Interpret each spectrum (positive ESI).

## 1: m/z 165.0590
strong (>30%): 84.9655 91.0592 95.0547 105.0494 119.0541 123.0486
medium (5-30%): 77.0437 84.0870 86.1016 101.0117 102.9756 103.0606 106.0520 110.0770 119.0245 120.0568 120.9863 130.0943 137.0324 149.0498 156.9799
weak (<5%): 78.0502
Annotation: Likely inorganic or metal-containing ion. This scan alone may not settle the call. (p = 0.68). It comes off at 0.4 min.

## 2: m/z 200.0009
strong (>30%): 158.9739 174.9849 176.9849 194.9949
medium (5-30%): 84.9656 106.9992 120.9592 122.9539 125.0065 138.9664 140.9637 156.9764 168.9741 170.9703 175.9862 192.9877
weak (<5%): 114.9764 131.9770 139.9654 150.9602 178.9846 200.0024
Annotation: Likely inorganic or metal-containing ion. (p = 0.80). It comes off at 0.1 min.

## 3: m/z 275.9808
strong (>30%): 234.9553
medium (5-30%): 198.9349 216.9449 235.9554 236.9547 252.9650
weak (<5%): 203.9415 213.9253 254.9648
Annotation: Likely inorganic or metal-containing ion. (p = 0.80). It comes off at 0.1 min.

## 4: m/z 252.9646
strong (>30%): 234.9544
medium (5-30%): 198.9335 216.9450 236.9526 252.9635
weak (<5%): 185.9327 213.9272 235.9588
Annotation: Likely inorganic or metal-containing ion. (p = 0.80). It comes off at 0.1 min.

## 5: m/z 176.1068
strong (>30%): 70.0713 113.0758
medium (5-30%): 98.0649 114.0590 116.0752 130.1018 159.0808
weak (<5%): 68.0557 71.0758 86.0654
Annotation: Losses from the precursor: NH3 to 159.0808, CH2O2 to 130.1018. It comes off at 0.3 min.

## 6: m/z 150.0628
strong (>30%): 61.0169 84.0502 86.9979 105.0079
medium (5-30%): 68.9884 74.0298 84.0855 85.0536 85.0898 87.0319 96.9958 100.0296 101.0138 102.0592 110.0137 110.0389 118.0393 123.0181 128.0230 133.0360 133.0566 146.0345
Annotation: Losses from the precursor: NH3 to 133.0360, CH4S to 102.0592. It comes off at 0.4 min.

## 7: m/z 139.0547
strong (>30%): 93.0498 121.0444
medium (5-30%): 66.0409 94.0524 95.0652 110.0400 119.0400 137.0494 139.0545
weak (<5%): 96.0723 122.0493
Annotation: Losses from the precursor: H2O to 121.0444, CO2 to 95.0652, CH2O2 to 93.0498. Ranked ion formulas (unconfirmed): C3H11N2O2S+ (37% of fragment height). If right, neutral C3H10N2O2S, [M+H]+. If C3H11N2O2S+: fragments: 121.0444 C3H9N2OS+, 93.0498 C2H9N2S+. It comes off at 0.3 min.

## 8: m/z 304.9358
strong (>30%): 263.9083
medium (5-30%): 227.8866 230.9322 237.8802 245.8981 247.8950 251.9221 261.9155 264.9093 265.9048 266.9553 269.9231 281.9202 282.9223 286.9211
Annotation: Likely inorganic or metal-containing ion. (p = 0.80). It comes off at 0.2 min.

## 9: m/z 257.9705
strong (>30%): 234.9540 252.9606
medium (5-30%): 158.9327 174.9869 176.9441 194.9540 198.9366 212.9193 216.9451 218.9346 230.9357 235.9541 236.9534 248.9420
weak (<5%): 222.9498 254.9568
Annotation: Likely inorganic or metal-containing ion. (p = 0.80). It comes off at 0.0 min.

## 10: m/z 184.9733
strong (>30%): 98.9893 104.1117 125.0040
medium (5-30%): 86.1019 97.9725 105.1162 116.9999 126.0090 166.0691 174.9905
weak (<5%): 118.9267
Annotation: Likely inorganic or metal-containing ion. This scan alone may not settle the call. (p = 0.75). It comes off at 0.2 min.

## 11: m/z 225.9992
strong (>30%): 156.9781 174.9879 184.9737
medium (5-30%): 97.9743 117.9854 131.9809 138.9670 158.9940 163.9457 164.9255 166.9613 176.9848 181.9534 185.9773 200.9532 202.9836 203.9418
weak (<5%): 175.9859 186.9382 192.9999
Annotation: Likely inorganic or metal-containing ion. (p = 0.80). It comes off at 0.1 min.

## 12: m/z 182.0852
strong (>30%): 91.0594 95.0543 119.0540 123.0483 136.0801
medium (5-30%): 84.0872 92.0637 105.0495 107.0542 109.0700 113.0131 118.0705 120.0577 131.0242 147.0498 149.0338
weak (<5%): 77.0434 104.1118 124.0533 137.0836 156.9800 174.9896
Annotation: Losses from the precursor: CH2O2 to 136.0801, C2H5NO2 to 107.0542. Ranked ion formulas (unconfirmed): C6H16NO3S+ (54% of fragment height). If right, neutral C6H15NO3S, [M+H]+. If C6H16NO3S+: peaks explained: 147.0498 C6H11O2S+, 136.0801 C5H14NOS+, 123.0483 C4H11O2S+, 119.0540 C5H11OS+, 118.0705 C5H12NS+, 107.0542 C4H11OS+, 91.0594 C4H11S+. It comes off at 0.4 min.

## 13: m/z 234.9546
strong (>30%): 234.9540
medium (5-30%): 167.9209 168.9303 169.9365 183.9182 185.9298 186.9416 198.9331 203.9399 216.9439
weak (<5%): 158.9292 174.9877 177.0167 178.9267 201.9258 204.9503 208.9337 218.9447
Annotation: Likely inorganic or metal-containing ion. (p = 0.80). It comes off at 0.0 min.

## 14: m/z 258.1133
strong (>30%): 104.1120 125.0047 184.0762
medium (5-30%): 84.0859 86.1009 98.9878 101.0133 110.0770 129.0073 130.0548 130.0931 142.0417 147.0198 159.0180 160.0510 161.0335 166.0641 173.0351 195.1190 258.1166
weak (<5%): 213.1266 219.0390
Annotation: Composition C8H21NO6P+; not identified further. This scan alone may not settle the call. (p = 0.97). It comes off at 0.3 min.
Peaks:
- m/z 147.0198 C5H8O3P+
- m/z 166.0641 C5H13NO3P+ (loss of C3H8O3)
- m/z 184.0762 C5H15NO4P+ (loss of C3H6O2)

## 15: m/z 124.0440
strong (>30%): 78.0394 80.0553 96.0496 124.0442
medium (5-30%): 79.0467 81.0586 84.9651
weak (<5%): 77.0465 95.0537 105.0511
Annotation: Losses from the precursor: CO to 96.0496, CH2O2 to 78.0394. It comes off at 0.4 min.

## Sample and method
Organism or sample type: Mus musculus
Acquired on: impact
Treatment: Trypanosoma cruzi infection (CL+Luc)
Time: day 28 post-infection
Material: feces
Extract: 50% methanol
Health: Chagas disease (infected)
Infection phase: post
Method: LC-MS C18 positive ESI, maXis Impact
Latitude and longitude as deposited: 32.84 N, 117.26 W
Keywords: Chagas, fecal, Trypanosoma cruzi
Accession: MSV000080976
